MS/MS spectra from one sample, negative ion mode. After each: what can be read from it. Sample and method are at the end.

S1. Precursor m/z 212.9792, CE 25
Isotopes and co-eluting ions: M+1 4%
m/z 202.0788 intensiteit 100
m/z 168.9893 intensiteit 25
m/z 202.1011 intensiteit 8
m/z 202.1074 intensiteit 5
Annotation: Ion formula C4F7O2-; adduct and structure open. Some main peaks are unassigned, so the spectrum may be mixed. RT = 20.2 min

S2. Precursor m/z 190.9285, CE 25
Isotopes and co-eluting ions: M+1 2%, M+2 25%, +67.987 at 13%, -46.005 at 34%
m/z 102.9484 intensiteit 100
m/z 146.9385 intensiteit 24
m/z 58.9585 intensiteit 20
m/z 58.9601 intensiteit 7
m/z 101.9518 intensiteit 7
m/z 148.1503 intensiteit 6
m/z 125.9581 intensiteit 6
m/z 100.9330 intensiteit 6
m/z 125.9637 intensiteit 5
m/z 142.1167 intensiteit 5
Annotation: Reads as inorganic or metal-containing ion. Estimated probability 0.80. RT = 19.7 min

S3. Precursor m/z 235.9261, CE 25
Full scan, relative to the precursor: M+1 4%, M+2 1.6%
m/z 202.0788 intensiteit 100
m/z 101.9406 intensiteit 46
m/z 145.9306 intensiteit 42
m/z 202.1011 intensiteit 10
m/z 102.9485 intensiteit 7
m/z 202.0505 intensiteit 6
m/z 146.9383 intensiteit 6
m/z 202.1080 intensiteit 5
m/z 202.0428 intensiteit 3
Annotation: Reads as inorganic or metal-containing ion. Estimated probability 0.80. RT = 19.7 min

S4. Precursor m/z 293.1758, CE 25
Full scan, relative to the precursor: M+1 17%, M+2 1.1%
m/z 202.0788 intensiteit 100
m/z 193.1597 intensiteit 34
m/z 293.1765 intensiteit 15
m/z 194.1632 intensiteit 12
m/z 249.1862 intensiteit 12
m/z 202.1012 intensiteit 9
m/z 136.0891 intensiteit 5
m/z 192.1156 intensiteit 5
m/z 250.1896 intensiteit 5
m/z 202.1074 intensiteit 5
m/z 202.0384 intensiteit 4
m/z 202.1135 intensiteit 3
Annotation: Tentative composition C17H25O4-. Some main peaks are unassigned, so the spectrum may be mixed. RT = 20.0 min

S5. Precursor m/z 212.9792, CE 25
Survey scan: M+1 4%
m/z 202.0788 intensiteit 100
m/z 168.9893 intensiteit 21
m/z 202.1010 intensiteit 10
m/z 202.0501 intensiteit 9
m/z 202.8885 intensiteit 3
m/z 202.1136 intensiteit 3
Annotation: Ion formula C4F7O2-; adduct and structure open. Some main peaks are unassigned, so the spectrum may be mixed. RT = 20.0 min

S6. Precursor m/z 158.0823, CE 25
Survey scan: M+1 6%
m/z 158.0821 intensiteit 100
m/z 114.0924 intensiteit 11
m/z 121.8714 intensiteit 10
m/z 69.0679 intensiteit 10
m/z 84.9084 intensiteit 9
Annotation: C7H12NO3-; most likely C7H13NO3 as [M-H]-. No structure assigned. RT = 19.2 min

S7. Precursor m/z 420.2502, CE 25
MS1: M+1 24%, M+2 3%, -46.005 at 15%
m/z 374.2449 intensiteit 100 [C21H32N3O3- (loss of CH2O2)]
m/z 202.0788 intensiteit 31
m/z 375.2481 intensiteit 22
m/z 202.1010 intensiteit 3
Annotation: Tentative composition C22H34N3O5-. Estimated probability 0.57. RT = 19.6 min

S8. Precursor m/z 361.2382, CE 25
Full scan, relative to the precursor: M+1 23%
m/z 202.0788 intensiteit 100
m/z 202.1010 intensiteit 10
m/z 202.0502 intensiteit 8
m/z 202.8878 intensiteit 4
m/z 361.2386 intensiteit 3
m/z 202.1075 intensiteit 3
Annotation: C22H33O4-; most likely C22H34O4 as [M-H]-. No structure assigned. Some main peaks are unassigned, so the spectrum may be mixed. RT = 19.3 min

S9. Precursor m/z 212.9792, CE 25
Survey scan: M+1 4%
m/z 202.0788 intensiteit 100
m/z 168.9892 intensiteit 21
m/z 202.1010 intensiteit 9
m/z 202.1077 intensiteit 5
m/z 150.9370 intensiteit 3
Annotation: Ion formula C4F7O2-; adduct and structure open. Some main peaks are unassigned, so the spectrum may be mixed. RT = 19.5 min

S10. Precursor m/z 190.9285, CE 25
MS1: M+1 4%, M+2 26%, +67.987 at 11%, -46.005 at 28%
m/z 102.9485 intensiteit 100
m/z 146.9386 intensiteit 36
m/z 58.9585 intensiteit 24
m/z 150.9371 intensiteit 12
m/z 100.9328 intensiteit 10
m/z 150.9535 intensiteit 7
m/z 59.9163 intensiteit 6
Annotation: Reads as inorganic or metal-containing ion. Estimated probability 0.80. RT = 20.2 min

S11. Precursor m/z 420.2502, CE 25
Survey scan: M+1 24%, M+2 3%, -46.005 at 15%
m/z 202.0788 intensiteit 100
m/z 375.2479 intensiteit 78
m/z 376.2505 intensiteit 17
m/z 202.1012 intensiteit 10
m/z 202.0499 intensiteit 8 [C11H8NO3-]
m/z 374.2447 intensiteit 6 [C21H32N3O3- (loss of CH2O2)]
m/z 202.0445 intensiteit 4
Annotation: Tentative composition C22H34N3O5-. Class: Benzene and substituted derivatives. A better scan would help confirm this. Estimated probability 0.81. RT = 19.6 min

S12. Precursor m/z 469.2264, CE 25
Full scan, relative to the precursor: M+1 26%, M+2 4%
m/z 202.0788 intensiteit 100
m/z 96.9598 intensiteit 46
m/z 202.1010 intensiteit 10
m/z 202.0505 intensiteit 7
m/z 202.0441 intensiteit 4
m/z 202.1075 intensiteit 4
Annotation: Probably not a sample metabolite as such: magnesium adduct ion, MgC18H36N3O8Na-. Estimated probability 0.50. RT = 19.4 min

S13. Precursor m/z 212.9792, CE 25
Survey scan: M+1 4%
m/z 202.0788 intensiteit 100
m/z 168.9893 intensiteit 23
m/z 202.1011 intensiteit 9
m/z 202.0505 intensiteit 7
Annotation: Ion formula C4F7O2-; adduct and structure open. Some main peaks are unassigned, so the spectrum may be mixed. RT = 19.7 min

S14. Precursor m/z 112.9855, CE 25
m/z 68.9953 intensiteit 100 [CF3- (loss of CO2)]
m/z 112.9853 intensiteit 9 [C2F3O2- precursor]
m/z 95.0548 intensiteit 4
m/z 71.9160 intensiteit 3
Annotation: Tentatively Trifluoroacetic acid, O=C(O)C(F)(F)F (C2HF3O2, [M-H]-). Class: Carboxylic acids and derivatives. Estimated probability 0.51. RT = 20.0 min.
Structure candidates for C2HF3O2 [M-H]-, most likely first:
- Trifluoroacetic acid, O=C(O)C(F)(F)F 0.51
- 2,2-difluoro-2-hydroxyacetyl fluoride, O=C(F)C(O)(F)F 0.10
- difluoromethyl carbonofluoridate, O=C(F)OC(F)F 0.04
- none of these 0.35

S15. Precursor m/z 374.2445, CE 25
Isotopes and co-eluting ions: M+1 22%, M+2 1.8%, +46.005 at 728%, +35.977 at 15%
m/z 374.2449 intensiteit 100 [C21H32N3O3- precursor]
m/z 202.0788 intensiteit 67
m/z 202.1010 intensiteit 8
m/z 202.0498 intensiteit 4 [C11H8NO3-]
m/z 202.8881 intensiteit 3
m/z 202.1072 intensiteit 3
m/z 202.1146 intensiteit 2
m/z 202.0448 intensiteit 2
Annotation: C21H32N3O3-; most likely C21H33N3O3 as [M-H]-. No structure assigned. Class: Benzene and substituted derivatives. Another ion of the same compound would help confirm this. Estimated probability 0.77. RT = 19.6 min

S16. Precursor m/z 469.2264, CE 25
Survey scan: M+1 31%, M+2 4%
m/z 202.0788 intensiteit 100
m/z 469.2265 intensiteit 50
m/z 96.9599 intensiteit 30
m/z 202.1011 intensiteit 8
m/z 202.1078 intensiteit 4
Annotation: Probably not a sample metabolite as such: magnesium adduct ion, MgC18H36N3O8Na-. Estimated probability 0.50. RT = 19.3 min

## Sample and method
Sample origin: Homo sapiens
Acquired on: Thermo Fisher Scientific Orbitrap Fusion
Study design: The study asks whether maternal vitamin D status relates to neuroactive metabolites in breast milk and in the stool of breastfed infants. Three mother-infant dyads with sufficient and three with deficient maternal serum vitamin D were compared by untargeted LC-MS/MS of milk and stool.
Extract: methanol
Material: infant stool
Clinical group: maternal vitamin D sufficient (25-D >45 ng/mL)
Sample: chromatography: Reversed phase; Phenomenex Luna C18 (100 mm x 1 mm, 3-micron, 100 angstrom Pore); sample source: Infant Stool MS Ionization
Dataset: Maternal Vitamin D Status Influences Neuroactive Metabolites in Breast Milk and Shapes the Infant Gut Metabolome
